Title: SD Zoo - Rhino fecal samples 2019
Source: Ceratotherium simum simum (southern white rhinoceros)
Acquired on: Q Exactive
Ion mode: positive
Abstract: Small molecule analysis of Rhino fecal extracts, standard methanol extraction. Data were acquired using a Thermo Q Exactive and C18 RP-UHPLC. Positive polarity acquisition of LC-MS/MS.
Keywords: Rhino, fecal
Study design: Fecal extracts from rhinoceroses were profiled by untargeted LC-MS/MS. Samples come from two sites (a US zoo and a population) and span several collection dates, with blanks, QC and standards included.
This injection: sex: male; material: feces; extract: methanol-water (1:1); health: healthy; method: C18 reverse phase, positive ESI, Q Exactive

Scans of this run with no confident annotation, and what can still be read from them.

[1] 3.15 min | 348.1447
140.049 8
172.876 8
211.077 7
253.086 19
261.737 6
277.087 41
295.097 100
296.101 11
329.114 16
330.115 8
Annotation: Likely formula C18H18O6 ([M+NH4]+, ion C18H22NO6+). (p = 0.83).
Ranked candidates for C18H18O6 [M+NH4]+: 11% O=C(O)CCc1ccc(O)c(-c2cc(CCC(=O)O)ccc2O)c1; 89% something else

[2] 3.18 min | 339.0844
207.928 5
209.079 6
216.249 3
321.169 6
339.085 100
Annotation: Tentative composition C17H16NaO6+. This scan alone may not settle the call.

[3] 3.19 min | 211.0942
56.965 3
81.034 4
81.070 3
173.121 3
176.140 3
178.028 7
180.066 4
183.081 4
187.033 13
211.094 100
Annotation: Composition C9H16NaO4+; not identified further. This scan alone may not settle the call.

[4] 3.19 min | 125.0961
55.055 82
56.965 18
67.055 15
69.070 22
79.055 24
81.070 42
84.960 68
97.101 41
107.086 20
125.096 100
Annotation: Precursor loses H2O to 107.086, CO to 97.101, C2H6O to 79.055. Likely formula C8H12O ([M+H]+, ion C8H13O+). (p = 0.79)

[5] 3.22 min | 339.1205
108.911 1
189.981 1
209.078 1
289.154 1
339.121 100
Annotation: Tentative composition C18H20NaO5+. This scan alone may not settle the call.

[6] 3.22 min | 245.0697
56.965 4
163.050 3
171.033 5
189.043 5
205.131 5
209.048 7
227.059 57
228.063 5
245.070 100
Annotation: Reads as metal adduct ion. (p = 0.92)

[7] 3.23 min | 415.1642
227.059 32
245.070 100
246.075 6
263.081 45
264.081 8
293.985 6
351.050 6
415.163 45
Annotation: Candidate ion formulas, none certain: C17H27N4O6S+ (85% of fragment height). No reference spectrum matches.

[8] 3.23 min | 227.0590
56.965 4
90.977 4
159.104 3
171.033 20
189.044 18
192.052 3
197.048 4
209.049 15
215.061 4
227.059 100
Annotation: Reads as metal adduct ion. (p = 0.97)

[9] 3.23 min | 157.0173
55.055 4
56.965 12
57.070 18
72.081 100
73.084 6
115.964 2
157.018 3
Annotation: Reads as inorganic or metal-containing ion. This scan alone may not settle the call. (p = 0.78)

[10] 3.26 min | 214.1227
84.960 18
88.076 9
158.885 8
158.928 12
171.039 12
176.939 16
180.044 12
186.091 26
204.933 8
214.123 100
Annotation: Precursor loses C2H4 to 186.091. Tentative composition C14H16NO+. This scan alone may not settle the call.

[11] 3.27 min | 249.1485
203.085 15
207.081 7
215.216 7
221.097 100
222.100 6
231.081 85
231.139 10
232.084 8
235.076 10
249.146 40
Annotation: Precursor loses H2O to 231.139. Composition C15H21O3+; not identified further. This scan alone may not settle the call.

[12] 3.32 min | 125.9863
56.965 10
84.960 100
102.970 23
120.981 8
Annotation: Reads as calcium adduct ion (CaC3H4NO2+). (p = 0.65)

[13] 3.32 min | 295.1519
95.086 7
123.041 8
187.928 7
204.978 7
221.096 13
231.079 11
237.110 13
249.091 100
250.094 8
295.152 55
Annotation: Low-mass fragments fit 95.086 C7H11+. Formula: undetermined. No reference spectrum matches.

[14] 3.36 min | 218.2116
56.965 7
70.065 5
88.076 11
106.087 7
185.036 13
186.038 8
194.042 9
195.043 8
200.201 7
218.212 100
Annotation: Precursor loses H2O to 200.201. Composition C12H28NO2+; not identified further.

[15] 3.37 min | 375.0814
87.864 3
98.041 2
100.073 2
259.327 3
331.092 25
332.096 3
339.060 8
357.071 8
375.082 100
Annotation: Precursor loses H2O to 357.071, 2 H2O to 339.060, CO2 to 331.092. Candidate ion formulas, none certain: C18H16FN2O4S+ (57% of fragment height). The first would be C18H15FN2O4S as [M+H]+. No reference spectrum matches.
